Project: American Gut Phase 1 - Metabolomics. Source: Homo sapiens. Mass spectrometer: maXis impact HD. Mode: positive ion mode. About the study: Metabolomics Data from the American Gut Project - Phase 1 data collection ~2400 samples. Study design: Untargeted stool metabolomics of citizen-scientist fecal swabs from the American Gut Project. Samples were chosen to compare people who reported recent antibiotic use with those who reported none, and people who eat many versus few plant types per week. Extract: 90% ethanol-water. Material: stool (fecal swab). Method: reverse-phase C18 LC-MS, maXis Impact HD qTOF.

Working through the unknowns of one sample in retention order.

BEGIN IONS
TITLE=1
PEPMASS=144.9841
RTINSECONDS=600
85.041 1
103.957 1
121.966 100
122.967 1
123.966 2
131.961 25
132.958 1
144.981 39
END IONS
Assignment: Reads as inorganic or metal-containing ion. This scan alone may not settle the call. Confidence 0.77.

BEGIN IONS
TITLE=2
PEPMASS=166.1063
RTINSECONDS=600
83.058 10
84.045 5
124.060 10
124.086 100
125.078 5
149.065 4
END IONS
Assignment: Precursor loses C3H6 to 124.060. Low-mass fragments fit 124.086 C6H10N3+. No formula scored well. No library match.

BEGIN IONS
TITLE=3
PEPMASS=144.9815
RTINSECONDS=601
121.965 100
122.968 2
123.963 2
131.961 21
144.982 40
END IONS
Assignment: Reads as inorganic or metal-containing ion. Confidence 0.80.

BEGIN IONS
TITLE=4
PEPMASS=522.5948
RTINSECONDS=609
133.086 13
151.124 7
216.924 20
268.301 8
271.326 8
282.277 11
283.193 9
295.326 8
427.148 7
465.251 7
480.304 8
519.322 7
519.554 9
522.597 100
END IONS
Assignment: Low-mass fragments fit 133.086 C6H13O3+. Often a marker: 133.086 (polyethylene glycol unit); isomers are possible. No formula scored well. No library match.

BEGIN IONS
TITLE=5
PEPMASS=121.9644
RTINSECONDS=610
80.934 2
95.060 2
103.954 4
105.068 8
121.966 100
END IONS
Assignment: Reads as inorganic or metal-containing ion. This scan alone may not settle the call. Confidence 0.78.

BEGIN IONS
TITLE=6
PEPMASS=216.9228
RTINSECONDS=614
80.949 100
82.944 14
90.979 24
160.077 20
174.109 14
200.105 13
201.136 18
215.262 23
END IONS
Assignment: Probably not a sample metabolite as such: salt cluster ion, C2O2ClF3Na3+. This scan alone may not settle the call. Confidence 0.95.

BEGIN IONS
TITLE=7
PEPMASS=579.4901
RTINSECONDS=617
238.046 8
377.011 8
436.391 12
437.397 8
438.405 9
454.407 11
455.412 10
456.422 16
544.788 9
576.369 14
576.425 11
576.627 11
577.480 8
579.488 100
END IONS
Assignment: Tentative composition C38H63N2O2+. This scan alone may not settle the call.

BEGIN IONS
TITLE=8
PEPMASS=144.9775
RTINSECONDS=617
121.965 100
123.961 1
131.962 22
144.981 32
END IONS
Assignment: Reads as inorganic or metal-containing ion. Confidence 0.80.

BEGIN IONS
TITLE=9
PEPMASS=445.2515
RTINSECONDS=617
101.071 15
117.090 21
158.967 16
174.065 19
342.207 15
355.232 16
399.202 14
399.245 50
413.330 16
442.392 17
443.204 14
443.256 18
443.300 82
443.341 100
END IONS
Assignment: Precursor loses CH2O2 to 399.245. Low-mass fragments fit 101.071 C4H9N2O+. No formula scored well. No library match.

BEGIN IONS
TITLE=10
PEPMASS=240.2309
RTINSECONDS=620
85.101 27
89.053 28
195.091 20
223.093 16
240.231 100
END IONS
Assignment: Tentative composition C15H30NO+. This scan alone may not settle the call.

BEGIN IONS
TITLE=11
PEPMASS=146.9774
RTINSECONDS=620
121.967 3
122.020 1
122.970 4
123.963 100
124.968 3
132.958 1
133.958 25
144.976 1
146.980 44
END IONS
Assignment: Reads as inorganic or metal-containing ion. Confidence 0.80.

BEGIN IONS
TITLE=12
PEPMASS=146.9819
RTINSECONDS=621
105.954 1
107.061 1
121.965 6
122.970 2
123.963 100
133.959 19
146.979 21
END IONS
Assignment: Reads as inorganic or metal-containing ion. Confidence 0.80.

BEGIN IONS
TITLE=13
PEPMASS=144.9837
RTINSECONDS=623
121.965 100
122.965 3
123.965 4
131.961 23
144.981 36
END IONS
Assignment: Tentative composition C5H2N2NaS+. This scan alone may not settle the call. Much of the strong signal is not assigned to this ion.

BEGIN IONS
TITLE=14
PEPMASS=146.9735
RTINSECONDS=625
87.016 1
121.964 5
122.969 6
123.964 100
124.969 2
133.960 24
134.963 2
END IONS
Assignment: Reads as inorganic or metal-containing ion. Confidence 0.80.

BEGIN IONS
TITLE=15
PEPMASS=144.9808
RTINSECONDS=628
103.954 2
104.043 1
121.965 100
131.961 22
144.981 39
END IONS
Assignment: Reads as inorganic or metal-containing ion. Confidence 0.80.

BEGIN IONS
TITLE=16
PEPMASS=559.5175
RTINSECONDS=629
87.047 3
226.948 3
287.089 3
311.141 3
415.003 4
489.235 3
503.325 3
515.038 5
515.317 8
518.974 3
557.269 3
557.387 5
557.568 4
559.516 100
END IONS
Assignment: Tentative composition C34H68N2NaO2+. This ion alone may not settle the call.
